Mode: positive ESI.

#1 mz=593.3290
strong (>30%): 204.103 250.110 [C16H14N2O+•] 558.290 576.305 [C33H42N3O6+ (loss of NH3)] 577.307
medium (5-30%): 89.059 133.086 177.113 451.214 [C30H29NO3+•] 530.300 [C32H40N3O4+ (loss of CH5NO2)] 559.294 568.295 591.359 593.327 [precursor]
Ion formula probably C33H45N4O6+. This scan alone may not settle the call. (p = 0.69). Retention 222 s.
Ranked candidates for C33H44N4O6 [M+H]+: Urobilinogen, CCC1=C(C)C(Cc2[nH]c(Cc3[nH]c(CC4NC(=O)C(C)=C4CC)c(C)c3CCC(=O)O)c(CCC(=O)O)c2C)NC1=O, p=30%; something else, p=70%

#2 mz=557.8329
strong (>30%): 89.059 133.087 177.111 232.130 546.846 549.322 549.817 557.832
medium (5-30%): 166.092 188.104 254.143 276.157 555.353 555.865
By mass alone: 89.059 C4H9O2+. No formula scored well. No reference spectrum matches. Retention 222 s.

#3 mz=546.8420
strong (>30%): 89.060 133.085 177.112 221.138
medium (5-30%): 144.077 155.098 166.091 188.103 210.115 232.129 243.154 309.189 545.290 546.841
By mass alone: 89.060 C4H9O2+. No formula scored well. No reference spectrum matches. Retention 222 s.

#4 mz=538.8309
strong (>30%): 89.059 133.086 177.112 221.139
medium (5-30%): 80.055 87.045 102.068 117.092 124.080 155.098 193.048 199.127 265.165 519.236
By mass alone: 117.092 C6H13O2+, 89.059 C4H9O2+, 87.045 C4H7O2+. No formula scored well. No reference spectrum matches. Retention 223 s.

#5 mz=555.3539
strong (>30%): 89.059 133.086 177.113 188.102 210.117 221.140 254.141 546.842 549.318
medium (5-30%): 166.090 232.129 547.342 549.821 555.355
Ion formula probably C30H51O9+. This scan alone may not settle the call. Retention 223 s.

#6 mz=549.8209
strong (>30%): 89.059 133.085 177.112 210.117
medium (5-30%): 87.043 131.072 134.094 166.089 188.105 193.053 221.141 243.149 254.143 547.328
By mass alone: 89.059 C4H9O2+, 87.043 C4H7O2+. No formula scored well. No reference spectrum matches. Retention 223 s.

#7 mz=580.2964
strong (>30%): 133.086 [C6H13O3+] 193.050 [C10H9O4+] 563.271 [C26H43O13+ (loss of NH3)] 580.297 [precursor]
medium (5-30%): 89.060 [C4H9O2+] 149.023 [C8H5O3+] 177.112 [C8H17O4+] 194.052 325.129 564.269 568.854 571.334 571.837 577.365
Ion formula probably C26H46NO13+. (p = 0.67). Retention 224 s.
Ranked candidates for C26H42O13 [M+NH4]+: O=C(O)c1ccccc1C(=O)OCCOCCOCCOCCOCCOCCOCCOCCOCCO (in silico), p=17%; something else, p=83%

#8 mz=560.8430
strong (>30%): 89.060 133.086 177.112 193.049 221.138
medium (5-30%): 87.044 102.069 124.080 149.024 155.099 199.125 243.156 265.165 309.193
By mass alone: 89.060 C4H9O2+, 87.044 C4H7O2+. No formula scored well. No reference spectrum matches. Retention 225 s.

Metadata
Source: Homo sapiens
Mass spectrometer: maXis impact HD
Preparation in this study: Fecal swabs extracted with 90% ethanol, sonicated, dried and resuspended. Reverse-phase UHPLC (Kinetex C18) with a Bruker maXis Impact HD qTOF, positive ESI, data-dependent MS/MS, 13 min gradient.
Extract: 90% ethanol-water
Material: stool (fecal swab)
Method: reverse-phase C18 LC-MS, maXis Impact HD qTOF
Project: American Gut Phase 1 - Metabolomics
Tags: human, stool, fecal, metabolome
